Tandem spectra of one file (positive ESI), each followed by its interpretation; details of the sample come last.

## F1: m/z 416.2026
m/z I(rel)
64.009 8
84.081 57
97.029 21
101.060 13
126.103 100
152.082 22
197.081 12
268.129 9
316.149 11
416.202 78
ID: Low-mass fragments fit 152.082 C7H10N3O+, 101.060 C5H9O2+, 97.029 C5H5O2+, 84.081 C5H10N+. Retention time: 2.0 min.

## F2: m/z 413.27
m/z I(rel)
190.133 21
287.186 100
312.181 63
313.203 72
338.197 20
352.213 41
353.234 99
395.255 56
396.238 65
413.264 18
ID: No annotation. Retention time: 2.0 min.

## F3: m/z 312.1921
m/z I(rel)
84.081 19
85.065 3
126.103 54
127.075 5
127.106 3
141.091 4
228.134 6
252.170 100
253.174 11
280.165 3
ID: Low-mass fragments fit 84.081 C5H10N+. Retention time: 2.0 min.

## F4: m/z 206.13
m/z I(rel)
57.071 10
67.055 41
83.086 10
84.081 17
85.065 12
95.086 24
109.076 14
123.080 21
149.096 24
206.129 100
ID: Low-mass fragments fit 149.096 C10H13O+, 123.080 C8H11O+, 109.076 C6H9N2+, 95.086 C7H11+, 85.065 C5H9O+, 84.081 C5H10N+, 83.086 C6H11+, 67.055 C5H7+, 57.071 C4H9+. Retention time: 2.0 min.

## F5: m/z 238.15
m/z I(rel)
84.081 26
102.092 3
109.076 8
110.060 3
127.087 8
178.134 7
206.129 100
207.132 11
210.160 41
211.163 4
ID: Unknown. Retention time: 2.0 min.

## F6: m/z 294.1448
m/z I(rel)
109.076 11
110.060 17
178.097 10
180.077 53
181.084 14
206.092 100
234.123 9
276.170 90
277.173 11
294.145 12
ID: Low-mass fragments fit 110.060 C6H8NO+, 109.076 C6H9N2+. Retention time: 2.0 min.

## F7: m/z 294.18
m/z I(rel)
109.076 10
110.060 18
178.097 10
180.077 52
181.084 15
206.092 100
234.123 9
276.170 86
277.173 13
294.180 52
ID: Low-mass fragments fit 110.060 C6H8NO+, 109.076 C6H9N2+. Retention time: 2.0 min.

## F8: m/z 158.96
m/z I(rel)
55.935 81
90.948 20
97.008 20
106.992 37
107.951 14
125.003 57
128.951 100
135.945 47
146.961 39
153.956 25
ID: Likely inorganic or metal-containing ion. Retention time: 2.0 min.

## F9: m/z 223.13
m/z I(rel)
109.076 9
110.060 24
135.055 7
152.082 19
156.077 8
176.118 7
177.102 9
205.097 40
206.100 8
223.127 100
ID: Low-mass fragments fit 156.077 C6H10N3O2+, 152.082 C7H10N3O+. Retention time: 2.1 min.

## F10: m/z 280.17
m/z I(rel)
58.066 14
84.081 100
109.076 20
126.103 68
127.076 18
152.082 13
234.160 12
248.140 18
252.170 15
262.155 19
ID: Low-mass fragments fit 84.081 C5H10N+, 58.066 C3H8N+. Retention time: 2.1 min.

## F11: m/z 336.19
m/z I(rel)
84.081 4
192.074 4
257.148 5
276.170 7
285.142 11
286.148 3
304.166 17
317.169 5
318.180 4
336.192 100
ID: Low-mass fragments fit 84.081 C5H10N+. Retention time: 2.1 min.

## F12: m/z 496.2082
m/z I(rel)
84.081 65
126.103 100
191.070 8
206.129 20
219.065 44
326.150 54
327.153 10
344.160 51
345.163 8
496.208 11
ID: Low-mass fragments fit 84.081 C5H10N+. Retention time: 2.1 min.

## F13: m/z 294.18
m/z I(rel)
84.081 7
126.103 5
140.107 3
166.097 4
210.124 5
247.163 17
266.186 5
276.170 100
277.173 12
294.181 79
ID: Low-mass fragments fit 84.081 C5H10N+. Retention time: 2.1 min.

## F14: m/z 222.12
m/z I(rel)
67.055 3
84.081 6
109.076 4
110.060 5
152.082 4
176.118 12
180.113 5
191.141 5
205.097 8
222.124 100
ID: Low-mass fragments fit 110.060 C6H8NO+, 109.076 C6H9N2+, 84.081 C5H10N+, 67.055 C5H7+. Retention time: 2.2 min.

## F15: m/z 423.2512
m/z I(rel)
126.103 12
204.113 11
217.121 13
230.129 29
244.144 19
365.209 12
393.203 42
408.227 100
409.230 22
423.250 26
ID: Not annotated. Retention time: 2.2 min.

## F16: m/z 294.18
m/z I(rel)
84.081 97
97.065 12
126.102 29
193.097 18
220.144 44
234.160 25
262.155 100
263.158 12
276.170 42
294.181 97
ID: Low-mass fragments fit 97.065 C6H9O+, 84.081 C5H10N+. Retention time: 2.2 min.

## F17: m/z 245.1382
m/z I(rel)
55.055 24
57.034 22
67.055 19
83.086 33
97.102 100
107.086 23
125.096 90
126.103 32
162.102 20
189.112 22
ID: Low-mass fragments fit 162.102 C9H12N3+, 125.096 C8H13O+, 107.086 C8H11+, 97.102 C7H13+, 83.086 C6H11+, 67.055 C5H7+, 57.034 C3H5O+, 55.055 C4H7+. Retention time: 2.2 min.

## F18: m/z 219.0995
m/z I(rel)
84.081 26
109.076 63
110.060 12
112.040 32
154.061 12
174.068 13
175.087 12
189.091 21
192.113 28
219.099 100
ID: Low-mass fragments fit 112.040 C5H6NO2+, 110.060 C6H8NO+, 109.076 C6H9N2+, 84.081 C5H10N+. Retention time: 2.2 min.

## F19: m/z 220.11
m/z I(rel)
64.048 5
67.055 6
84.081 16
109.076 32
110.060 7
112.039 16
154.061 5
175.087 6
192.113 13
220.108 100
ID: Low-mass fragments fit 154.061 C6H8N3O2+, 112.039 C5H6NO2+, 110.060 C6H8NO+, 109.076 C6H9N2+, 84.081 C5H10N+, 67.055 C5H7+. Retention time: 2.2 min.

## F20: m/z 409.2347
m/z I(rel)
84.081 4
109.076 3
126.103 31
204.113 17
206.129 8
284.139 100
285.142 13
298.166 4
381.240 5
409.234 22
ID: Unknown. Retention time: 2.3 min.

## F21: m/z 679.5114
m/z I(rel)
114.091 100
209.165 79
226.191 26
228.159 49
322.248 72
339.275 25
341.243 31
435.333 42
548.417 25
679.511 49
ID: Low-mass fragments fit 114.091 C6H12NO+. Retention time: 2.3 min.

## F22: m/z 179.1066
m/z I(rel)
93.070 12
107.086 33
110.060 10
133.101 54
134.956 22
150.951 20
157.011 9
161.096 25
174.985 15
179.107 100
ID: Low-mass fragments fit 133.101 C10H13+, 110.060 C6H8NO+, 107.086 C8H11+, 93.070 C7H9+. Retention time: 2.3 min.

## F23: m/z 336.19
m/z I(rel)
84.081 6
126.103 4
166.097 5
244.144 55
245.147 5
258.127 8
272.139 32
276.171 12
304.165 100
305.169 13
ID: Low-mass fragments fit 84.081 C5H10N+. Retention time: 2.3 min.

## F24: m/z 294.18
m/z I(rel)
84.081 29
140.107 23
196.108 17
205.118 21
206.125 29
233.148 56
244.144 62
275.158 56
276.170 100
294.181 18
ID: Low-mass fragments fit 140.107 C8H14NO+, 84.081 C5H10N+. Retention time: 2.4 min.

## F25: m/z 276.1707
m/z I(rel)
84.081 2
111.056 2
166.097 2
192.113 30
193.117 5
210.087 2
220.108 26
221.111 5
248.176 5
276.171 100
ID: Low-mass fragments fit 166.097 C8H12N3O+, 111.056 C5H7N2O+, 84.081 C5H10N+. Retention time: 2.4 min.

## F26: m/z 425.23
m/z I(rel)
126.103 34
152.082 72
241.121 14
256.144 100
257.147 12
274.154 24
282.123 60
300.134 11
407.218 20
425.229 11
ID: Low-mass fragments fit 152.082 C7H10N3O+. Retention time: 2.4 min.

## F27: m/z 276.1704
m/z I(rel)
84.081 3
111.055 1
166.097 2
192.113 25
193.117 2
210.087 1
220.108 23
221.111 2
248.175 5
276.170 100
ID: Low-mass fragments fit 166.097 C8H12N3O+, 84.081 C5H10N+. Retention time: 2.4 min.

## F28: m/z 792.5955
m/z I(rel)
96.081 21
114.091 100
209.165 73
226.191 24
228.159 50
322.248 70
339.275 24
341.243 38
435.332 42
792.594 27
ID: Low-mass fragments fit 114.091 C6H12NO+, 96.081 C6H10N+. Retention time: 2.4 min.

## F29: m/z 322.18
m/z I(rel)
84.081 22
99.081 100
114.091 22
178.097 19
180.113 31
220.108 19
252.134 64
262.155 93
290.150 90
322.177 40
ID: Low-mass fragments fit 114.091 C6H12NO+, 99.081 C6H11O+, 84.081 C5H10N+. Retention time: 2.5 min.

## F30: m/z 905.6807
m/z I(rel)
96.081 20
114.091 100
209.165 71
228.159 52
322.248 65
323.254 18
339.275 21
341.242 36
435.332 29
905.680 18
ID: Low-mass fragments fit 114.091 C6H12NO+, 96.081 C6H10N+. Retention time: 2.5 min.

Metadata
Species: Euphorbiaceae
Acquired on: Q-Exactive Plus
Preparation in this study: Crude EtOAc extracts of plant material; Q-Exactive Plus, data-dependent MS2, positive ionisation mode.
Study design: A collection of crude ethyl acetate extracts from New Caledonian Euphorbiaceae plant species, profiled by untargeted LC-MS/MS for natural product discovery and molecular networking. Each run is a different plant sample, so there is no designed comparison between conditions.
Material: plant crude extract
Method: Q-Exactive Plus, ddMS2, positive mode
Extract: ethyl acetate
Setting: New Caledonia
Dataset: New Caledonian Euphorbiaceae part1
Accession: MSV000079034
